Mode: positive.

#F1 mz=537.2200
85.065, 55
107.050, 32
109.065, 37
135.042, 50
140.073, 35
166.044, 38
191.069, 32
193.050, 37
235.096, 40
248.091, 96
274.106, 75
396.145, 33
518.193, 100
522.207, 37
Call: Small ions: 107.050 C7H7O+, 85.065 C5H9O+. tR 3.3 min.

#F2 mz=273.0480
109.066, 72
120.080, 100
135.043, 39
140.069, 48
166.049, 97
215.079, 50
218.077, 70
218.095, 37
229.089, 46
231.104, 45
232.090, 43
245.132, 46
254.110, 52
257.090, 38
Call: Small ions: 109.066 C7H9O+. tR 3.3 min.

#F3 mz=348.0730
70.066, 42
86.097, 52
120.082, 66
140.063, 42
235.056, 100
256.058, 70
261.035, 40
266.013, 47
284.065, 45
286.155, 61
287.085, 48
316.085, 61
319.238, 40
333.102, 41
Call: Small ions: 120.082 C8H10N+, 86.097 C5H12N+, 70.066 C4H8N+. tR 3.3 min.

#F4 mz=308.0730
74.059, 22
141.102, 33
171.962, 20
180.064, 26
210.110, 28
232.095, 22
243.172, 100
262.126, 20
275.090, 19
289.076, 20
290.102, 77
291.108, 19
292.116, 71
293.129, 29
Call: Small ions: 74.059 C3H8NO+. tR 3.3 min.

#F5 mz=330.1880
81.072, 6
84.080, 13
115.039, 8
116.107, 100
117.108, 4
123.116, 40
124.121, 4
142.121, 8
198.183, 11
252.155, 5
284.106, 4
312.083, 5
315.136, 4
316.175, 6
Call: Small ions: 115.039 C5H7O3+, 84.080 C5H10N+. tR 3.3 min.

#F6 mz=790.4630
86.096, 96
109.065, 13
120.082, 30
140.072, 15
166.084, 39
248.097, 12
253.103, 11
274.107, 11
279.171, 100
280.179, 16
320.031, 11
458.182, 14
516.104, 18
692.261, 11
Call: Small ions: 109.065 C7H9O+, 86.096 C5H12N+. tR 3.3 min.

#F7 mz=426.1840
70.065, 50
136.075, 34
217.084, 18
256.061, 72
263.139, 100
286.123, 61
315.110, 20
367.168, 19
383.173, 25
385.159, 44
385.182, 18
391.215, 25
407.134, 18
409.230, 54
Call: Small ions: 70.065 C4H8N+. tR 3.3 min.

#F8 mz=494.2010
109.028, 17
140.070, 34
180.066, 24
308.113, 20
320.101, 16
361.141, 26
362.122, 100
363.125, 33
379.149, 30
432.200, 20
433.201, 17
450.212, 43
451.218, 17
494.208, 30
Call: Neutral losses: CO2 to 450.212. tR 3.3 min.

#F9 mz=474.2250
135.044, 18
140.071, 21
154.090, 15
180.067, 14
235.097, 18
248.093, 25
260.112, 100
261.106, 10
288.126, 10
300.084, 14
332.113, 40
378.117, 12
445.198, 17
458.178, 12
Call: Small ions: 140.071 C7H10NO2+. tR 3.3 min.

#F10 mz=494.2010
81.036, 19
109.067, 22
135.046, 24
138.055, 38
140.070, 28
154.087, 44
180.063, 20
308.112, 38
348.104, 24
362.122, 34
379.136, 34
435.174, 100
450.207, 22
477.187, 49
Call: Small ions: 154.087 C8H12NO2+. tR 3.4 min.

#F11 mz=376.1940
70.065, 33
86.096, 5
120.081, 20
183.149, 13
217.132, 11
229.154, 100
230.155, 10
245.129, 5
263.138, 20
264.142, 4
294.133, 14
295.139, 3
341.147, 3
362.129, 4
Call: Small ions: 120.081 C8H10N+, 70.065 C4H8N+. tR 3.4 min.

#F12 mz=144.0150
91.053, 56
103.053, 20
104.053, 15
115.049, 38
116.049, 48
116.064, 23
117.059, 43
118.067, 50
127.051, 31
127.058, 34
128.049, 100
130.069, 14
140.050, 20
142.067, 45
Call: Unknown. tR 3.4 min.

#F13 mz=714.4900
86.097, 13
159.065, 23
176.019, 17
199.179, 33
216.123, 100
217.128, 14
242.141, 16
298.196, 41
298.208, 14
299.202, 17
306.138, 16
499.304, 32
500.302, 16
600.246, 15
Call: Small ions: 86.097 C5H12N+. tR 3.4 min.

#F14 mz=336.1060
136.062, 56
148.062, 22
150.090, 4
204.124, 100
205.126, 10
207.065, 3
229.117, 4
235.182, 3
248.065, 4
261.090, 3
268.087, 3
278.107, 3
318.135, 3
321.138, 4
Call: Formula candidates: C12H14N7O5+ (61% of fragment height). Small ions: 148.062 C6H6N5+. tR 3.4 min.

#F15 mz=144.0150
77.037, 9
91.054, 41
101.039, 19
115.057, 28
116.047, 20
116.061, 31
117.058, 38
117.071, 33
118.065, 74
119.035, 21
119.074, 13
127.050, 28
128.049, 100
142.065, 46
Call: No annotation. tR 3.4 min.

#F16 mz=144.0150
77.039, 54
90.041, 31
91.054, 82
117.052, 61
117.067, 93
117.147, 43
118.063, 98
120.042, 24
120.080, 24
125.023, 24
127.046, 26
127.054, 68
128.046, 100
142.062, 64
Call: Not annotated. tR 3.4 min.

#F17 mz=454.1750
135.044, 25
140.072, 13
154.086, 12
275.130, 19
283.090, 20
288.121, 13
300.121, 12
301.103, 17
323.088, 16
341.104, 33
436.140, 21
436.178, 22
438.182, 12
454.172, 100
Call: No annotation. tR 3.4 min.

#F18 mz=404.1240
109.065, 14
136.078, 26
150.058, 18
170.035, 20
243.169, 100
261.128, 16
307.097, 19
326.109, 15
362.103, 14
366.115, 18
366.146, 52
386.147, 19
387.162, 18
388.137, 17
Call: Small ions: 109.065 C7H9O+. tR 3.4 min.

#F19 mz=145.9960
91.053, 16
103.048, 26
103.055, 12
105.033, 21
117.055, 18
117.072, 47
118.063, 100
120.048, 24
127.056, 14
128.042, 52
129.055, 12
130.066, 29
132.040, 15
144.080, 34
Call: No annotation. tR 3.4 min.

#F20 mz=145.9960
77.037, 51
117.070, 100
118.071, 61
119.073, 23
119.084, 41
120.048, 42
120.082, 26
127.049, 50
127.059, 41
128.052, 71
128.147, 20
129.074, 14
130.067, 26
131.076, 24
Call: Not annotated. tR 3.5 min.

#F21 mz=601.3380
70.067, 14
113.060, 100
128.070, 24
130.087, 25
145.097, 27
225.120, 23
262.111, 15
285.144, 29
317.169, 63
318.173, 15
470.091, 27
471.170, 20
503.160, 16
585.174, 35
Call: Small ions: 145.097 C6H13N2O2+, 130.087 C6H12NO2+, 113.060 C6H9O2+. tR 3.5 min.

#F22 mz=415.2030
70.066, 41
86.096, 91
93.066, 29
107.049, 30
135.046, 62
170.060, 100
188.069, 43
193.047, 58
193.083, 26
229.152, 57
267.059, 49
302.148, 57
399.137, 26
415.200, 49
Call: Small ions: 86.096 C5H12N+. tR 3.5 min.

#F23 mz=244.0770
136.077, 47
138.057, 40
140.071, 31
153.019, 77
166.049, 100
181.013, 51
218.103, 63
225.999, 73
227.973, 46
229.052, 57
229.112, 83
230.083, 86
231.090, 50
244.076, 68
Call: Small ions: 140.071 C7H10NO2+, 136.077 C8H10NO+. tR 3.5 min.

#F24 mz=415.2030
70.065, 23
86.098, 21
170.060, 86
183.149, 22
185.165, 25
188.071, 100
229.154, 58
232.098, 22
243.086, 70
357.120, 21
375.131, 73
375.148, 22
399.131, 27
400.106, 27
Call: Small ions: 70.065 C4H8N+. tR 3.5 min.

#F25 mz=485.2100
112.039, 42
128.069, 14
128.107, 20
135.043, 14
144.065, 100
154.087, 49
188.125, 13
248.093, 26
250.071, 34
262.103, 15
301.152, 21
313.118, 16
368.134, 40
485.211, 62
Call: Small ions: 154.087 C8H12NO2+, 128.107 C7H14NO+. tR 3.5 min.

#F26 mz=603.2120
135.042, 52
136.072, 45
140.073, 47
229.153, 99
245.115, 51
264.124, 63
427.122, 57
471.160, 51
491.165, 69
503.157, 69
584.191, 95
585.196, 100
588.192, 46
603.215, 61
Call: No confident match or formula. tR 3.5 min.

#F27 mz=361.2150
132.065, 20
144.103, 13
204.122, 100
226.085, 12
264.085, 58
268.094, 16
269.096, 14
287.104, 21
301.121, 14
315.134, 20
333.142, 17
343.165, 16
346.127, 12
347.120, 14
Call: Small ions: 132.065 C5H10NO3+. tR 3.5 min.

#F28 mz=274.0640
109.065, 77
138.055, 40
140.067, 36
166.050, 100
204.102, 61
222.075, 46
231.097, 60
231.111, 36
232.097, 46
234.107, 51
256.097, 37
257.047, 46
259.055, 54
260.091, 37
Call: Small ions: 109.065 C7H9O+. tR 3.5 min.

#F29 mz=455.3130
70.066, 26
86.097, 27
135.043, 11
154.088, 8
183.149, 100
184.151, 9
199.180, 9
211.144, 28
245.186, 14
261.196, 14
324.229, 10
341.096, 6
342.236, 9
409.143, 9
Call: Formula candidates: C24H43N2O6+ (58% of fragment height). Small ions: 86.097 C5H12N+, 70.066 C4H8N+. tR 3.5 min.

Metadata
Sample origin: Lecanicillium psalliotae
MS platform: Xevo TQ MS
Strain: H35
Medium: brown rice
Study: L psaliote H35 pure compared on three substrates
